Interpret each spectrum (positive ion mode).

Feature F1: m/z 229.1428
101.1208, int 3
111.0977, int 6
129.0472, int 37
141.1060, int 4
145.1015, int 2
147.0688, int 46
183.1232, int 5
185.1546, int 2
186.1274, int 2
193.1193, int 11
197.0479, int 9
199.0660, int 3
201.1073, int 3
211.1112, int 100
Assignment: Ion formula C12H21O4+; adduct and structure open. This scan alone may not settle the call. Much of the strong signal is not assigned to this ion. Retention time: 9.0 min.

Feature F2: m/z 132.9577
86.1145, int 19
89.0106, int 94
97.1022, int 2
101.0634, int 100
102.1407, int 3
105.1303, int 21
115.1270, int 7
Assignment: Likely inorganic or metal-containing ion. This scan alone may not settle the call. (p = 0.71). Retention time: 9.1 min.

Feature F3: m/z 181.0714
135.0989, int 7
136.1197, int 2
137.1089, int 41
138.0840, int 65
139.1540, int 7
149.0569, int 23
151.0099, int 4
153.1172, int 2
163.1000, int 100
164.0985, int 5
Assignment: Ion formula C7H9N4O2+; adduct and structure open. This scan alone may not settle the call. Much of the strong signal is not assigned to this ion. Retention time: 8.7 min.

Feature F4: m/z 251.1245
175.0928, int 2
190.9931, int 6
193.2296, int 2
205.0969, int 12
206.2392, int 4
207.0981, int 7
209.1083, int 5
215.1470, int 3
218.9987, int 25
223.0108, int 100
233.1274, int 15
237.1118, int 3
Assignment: Ion formula C12H20NaO4+; adduct and structure open. This ion alone may not settle the call. Much of the strong signal is not assigned to this ion. Retention time: 9.0 min.

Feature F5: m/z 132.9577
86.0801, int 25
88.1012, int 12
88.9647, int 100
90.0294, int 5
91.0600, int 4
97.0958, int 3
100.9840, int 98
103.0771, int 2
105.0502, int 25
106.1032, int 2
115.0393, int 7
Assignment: Likely inorganic or metal-containing ion. This scan alone may not settle the call. (p = 0.74). Retention time: 9.1 min.

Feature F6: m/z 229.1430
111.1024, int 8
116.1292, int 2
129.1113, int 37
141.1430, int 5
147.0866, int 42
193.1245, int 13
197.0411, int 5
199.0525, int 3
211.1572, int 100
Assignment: Ion formula C12H21O4+; adduct and structure open. This scan alone may not settle the call. Much of the strong signal is not assigned to this ion. Retention time: 8.7 min.

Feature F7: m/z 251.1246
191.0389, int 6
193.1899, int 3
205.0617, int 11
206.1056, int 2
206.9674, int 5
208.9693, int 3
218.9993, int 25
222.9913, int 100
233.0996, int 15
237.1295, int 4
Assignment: Ion formula probably C12H20NaO4+. This ion alone may not settle the call. Much of the strong signal is not assigned to this ion. Retention time: 9.0 min.

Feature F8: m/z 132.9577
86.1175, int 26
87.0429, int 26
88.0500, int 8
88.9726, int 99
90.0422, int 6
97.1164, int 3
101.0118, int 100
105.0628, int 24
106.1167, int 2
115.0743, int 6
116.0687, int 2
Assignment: Likely inorganic or metal-containing ion. This scan alone may not settle the call. (p = 0.76). Retention time: 9.1 min.

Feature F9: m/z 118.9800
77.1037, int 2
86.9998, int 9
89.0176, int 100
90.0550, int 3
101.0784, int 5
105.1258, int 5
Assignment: Likely inorganic or metal-containing ion. This scan alone may not settle the call. (p = 0.78). Retention time: 9.1 min.

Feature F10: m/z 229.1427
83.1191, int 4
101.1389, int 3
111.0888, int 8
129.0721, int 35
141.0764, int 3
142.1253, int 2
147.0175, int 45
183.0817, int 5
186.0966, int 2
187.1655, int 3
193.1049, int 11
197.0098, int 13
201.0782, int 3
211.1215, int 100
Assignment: Ion formula C12H21O4+; adduct and structure open. This scan alone may not settle the call. Much of the strong signal is not assigned to this ion. Retention time: 9.1 min.

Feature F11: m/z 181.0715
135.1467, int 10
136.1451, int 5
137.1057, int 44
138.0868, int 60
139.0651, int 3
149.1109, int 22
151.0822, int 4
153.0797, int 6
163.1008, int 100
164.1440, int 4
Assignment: Ion formula C7H9N4O2+; adduct and structure open. This scan alone may not settle the call. Much of the strong signal is not assigned to this ion. Retention time: 8.7 min.

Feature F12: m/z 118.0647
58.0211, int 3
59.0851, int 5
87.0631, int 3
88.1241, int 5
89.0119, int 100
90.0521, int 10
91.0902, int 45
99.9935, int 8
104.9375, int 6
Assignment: Ion formula probably C8H8N+. This scan alone may not settle the call. Much of the strong signal is not assigned to this ion. Retention time: 8.9 min.

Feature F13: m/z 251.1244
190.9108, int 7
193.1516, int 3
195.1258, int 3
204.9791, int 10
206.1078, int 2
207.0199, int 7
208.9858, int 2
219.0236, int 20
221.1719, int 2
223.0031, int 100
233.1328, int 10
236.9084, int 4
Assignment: Ion formula probably C12H20NaO4+. This ion alone may not settle the call. Much of the strong signal is not assigned to this ion. Retention time: 9.1 min.

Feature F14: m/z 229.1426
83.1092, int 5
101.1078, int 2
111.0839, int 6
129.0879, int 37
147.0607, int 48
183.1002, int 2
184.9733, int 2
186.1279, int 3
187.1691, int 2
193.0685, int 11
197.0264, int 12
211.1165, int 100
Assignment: Ion formula C12H21O4+; adduct and structure open. This scan alone may not settle the call. Much of the strong signal is not assigned to this ion. Retention time: 9.1 min.

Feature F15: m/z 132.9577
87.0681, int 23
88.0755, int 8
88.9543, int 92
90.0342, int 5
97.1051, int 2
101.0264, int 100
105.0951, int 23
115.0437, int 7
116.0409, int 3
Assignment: Likely inorganic or metal-containing ion. This scan alone may not settle the call. (p = 0.73). Retention time: 9.1 min.

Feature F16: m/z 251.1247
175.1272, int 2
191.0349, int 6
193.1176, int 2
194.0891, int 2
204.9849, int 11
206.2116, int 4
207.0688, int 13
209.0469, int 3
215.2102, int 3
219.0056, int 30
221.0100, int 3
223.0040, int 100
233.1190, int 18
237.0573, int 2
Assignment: Ion formula C12H20NaO4+; adduct and structure open. This ion alone may not settle the call. Much of the strong signal is not assigned to this ion. Retention time: 8.7 min.

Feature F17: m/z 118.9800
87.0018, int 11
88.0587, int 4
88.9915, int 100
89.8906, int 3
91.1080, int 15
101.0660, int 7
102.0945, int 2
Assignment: Likely inorganic or metal-containing ion. This scan alone may not settle the call. (p = 0.78). Retention time: 9.1 min.

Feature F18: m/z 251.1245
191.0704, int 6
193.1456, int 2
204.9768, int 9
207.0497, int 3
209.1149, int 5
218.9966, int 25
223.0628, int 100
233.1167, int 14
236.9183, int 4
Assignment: Ion formula C12H20NaO4+; adduct and structure open. This ion alone may not settle the call. Much of the strong signal is not assigned to this ion. Retention time: 9.1 min.

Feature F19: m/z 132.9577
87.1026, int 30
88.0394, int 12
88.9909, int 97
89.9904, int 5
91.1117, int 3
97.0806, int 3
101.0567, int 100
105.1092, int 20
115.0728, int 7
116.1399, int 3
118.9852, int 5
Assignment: Likely inorganic or metal-containing ion. This scan alone may not settle the call. (p = 0.73). Retention time: 9.1 min.

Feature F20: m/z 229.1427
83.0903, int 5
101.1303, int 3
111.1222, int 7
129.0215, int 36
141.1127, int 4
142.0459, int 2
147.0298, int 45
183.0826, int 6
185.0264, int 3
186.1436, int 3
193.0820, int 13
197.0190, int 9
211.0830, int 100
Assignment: Ion formula probably C12H21O4+. This scan alone may not settle the call. Much of the strong signal is not assigned to this ion. Retention time: 9.1 min.

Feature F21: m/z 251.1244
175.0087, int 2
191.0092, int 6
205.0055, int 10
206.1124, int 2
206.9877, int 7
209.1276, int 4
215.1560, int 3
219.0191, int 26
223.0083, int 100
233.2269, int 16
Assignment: Ion formula probably C12H20NaO4+. This ion alone may not settle the call. Much of the strong signal is not assigned to this ion. Retention time: 9.1 min.

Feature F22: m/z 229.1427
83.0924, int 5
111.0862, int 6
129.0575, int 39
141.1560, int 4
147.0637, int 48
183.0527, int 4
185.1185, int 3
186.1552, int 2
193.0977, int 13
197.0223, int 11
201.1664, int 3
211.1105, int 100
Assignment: Ion formula probably C12H21O4+. This scan alone may not settle the call. Much of the strong signal is not assigned to this ion. Retention time: 9.1 min.

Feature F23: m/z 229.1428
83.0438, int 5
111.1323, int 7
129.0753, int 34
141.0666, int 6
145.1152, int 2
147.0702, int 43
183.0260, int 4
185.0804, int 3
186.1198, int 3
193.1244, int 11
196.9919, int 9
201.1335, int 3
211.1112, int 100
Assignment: Ion formula probably C12H21O4+. This scan alone may not settle the call. Much of the strong signal is not assigned to this ion. Retention time: 9.1 min.

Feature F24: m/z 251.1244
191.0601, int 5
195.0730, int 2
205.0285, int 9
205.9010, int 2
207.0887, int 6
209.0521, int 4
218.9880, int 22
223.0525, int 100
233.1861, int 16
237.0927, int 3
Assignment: Ion formula probably C12H20NaO4+. This ion alone may not settle the call. Much of the strong signal is not assigned to this ion. Retention time: 9.1 min.

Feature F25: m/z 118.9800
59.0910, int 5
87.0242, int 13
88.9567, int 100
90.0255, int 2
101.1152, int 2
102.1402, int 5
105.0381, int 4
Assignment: Likely inorganic or metal-containing ion. This scan alone may not settle the call. (p = 0.78). Retention time: 9.1 min.

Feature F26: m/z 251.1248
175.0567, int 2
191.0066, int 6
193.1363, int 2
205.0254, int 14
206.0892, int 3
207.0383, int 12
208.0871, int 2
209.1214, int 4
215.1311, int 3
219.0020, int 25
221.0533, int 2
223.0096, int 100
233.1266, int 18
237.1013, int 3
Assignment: Ion formula probably C12H20NaO4+. This ion alone may not settle the call. Much of the strong signal is not assigned to this ion. Retention time: 8.7 min.

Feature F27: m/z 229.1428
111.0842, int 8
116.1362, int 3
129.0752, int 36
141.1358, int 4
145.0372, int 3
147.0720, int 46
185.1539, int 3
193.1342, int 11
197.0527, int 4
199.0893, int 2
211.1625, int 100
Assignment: Ion formula probably C12H21O4+. This scan alone may not settle the call. Much of the strong signal is not assigned to this ion. Retention time: 8.7 min.

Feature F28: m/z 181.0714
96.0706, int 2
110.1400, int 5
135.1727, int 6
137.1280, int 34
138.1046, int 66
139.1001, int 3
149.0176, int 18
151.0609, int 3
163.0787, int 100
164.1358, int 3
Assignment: Ion formula probably C7H9N4O2+. This scan alone may not settle the call. Much of the strong signal is not assigned to this ion. Retention time: 8.7 min.

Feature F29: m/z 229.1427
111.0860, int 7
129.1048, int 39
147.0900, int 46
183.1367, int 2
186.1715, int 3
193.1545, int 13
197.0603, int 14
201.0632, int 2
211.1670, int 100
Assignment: Ion formula probably C12H21O4+. This scan alone may not settle the call. Much of the strong signal is not assigned to this ion. Retention time: 9.1 min.

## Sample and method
Sample origin: Homo sapiens
Acquired on: LTQ Orbitrap Velos (Thermo Scientific)
Material: maternal plasma
Data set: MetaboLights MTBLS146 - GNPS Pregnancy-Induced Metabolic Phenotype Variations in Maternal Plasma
